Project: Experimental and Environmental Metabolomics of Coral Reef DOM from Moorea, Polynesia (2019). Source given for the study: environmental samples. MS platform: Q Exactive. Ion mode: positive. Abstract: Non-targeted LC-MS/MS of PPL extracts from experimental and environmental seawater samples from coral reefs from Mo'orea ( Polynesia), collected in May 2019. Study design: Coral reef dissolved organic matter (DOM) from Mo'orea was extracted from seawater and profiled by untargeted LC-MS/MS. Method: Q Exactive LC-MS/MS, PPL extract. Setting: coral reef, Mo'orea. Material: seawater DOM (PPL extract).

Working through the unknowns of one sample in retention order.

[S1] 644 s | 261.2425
- (83.086 4.0) "C6H11+"
- (85.101 100.0) "C6H13+"
- (87.081 11.2) "C5H11O+"
- (99.117 4.0)
- (103.075 15.9) "C5H11O2+"
- (141.164 2.7)
ID: Ion C15H33O3+, likely [M+H]+ of C15H32O3; structure open.
Candidates for C15H32O3 [M+H]+, with the chance of each: CCCCCCCCCCOCCOCC(C)O (in silico): 12%; none of these: 88%

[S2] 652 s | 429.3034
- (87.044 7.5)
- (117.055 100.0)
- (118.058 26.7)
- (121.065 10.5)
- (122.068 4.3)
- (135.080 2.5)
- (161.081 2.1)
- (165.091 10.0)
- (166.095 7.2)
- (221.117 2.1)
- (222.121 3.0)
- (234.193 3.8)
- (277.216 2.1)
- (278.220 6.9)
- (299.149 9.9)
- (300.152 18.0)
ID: Best ion formula, uncertain: C23H42NO6+. The selected precursor is its M+1 isotope peak.

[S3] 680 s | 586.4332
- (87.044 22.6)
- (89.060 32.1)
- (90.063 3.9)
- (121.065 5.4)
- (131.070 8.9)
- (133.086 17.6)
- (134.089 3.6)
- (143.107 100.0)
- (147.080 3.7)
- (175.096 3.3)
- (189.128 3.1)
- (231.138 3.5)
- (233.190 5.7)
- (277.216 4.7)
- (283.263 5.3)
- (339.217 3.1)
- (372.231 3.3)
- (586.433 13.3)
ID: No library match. Candidate ion formulas, none certain: C32H60NO8+ (score 0.22, explains 90%). Fragments with one fitting formula: 143.107 C8H15O2+, 133.086 C6H13O3+, 131.070 C6H11O3+, 121.065 C8H9O+, 89.060 C4H9O2+, 87.044 C4H7O2+. Often a marker: 133.086 (polyethylene glycol unit), 89.060 (polyethylene glycol unit); isomers are possible.

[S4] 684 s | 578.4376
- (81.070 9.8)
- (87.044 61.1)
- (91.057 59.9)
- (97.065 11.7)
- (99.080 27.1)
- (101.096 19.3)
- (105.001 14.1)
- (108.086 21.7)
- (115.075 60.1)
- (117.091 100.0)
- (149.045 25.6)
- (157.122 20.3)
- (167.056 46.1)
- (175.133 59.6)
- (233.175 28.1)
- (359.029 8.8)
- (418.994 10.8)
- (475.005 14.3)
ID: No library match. Formula: undetermined. Fragments with one fitting formula: 157.122 C9H17O2+, 149.045 C5H9O5+, 117.091 C6H13O2+, 115.075 C6H11O2+, 101.096 C6H13O+, 99.080 C6H11O+, 97.065 C6H9O+, 87.044 C4H7O2+, 81.070 C6H9+.

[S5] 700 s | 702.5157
- (87.044 35.5) "C4H7O2+"
- (89.060 18.6)
- (103.039 100.0) "C4H7O3+"
- (111.117 7.2) "C8H15+"
- (121.065 17.1) "C8H9O+"
- (131.071 9.9) "C6H11O3+"
- (133.086 14.2)
- (135.081 7.8) "C9H11O+"
- (138.128 17.3) "C9H16N+"
- (147.080 8.5) "C10H11O+"
- (149.097 8.3) "C10H13O+"
- (156.139 16.1) "C9H18NO+"
- (165.091 14.9) "C10H13O2+"
- (175.096 12.7) "C8H15O4+"
- (233.190 20.8) "C16H25O+"
- (277.217 20.2) "C18H29O2+"
- (526.697 7.1)
- (702.510 42.9) "C38H72NO10+ (precursor)"
ID: Best ion formula, uncertain: C38H72NO10+. Another ion of the same compound would help confirm this.

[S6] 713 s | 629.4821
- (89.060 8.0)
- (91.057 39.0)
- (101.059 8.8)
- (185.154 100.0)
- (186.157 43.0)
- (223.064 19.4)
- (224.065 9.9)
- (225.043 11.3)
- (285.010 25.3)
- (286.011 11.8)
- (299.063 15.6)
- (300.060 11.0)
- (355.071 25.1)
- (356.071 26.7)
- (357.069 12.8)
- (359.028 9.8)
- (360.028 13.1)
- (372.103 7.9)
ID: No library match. Formula: undetermined. Fragments with one fitting formula: 101.059 C5H9O2+, 89.060 C4H9O2+.
